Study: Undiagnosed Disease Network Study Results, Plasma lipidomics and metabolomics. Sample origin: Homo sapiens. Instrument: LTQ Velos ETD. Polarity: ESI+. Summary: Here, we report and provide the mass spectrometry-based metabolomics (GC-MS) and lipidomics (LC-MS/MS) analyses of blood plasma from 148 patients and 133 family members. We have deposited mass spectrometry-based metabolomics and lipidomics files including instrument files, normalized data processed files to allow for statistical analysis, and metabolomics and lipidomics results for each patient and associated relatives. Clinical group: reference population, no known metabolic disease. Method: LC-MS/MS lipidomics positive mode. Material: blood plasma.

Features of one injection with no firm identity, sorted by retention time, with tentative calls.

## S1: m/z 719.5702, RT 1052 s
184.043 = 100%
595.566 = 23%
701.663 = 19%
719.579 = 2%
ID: C39H80N2O7P+; most likely C39H79N2O7P as [M+H]+. No structure assigned. This scan alone may not settle the call. Estimated probability 0.75.

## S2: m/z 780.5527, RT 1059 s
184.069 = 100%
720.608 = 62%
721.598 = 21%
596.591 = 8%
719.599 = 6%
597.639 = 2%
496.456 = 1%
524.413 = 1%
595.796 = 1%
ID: Tentative composition C44H79NO8P+. Much of the strong signal is not assigned to this ion.

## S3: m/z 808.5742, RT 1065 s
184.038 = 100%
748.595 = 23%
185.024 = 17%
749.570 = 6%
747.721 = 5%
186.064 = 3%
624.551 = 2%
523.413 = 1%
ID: Tentative composition C46H81NO8P+. What was isolated is the M+2 isotope of that ion.
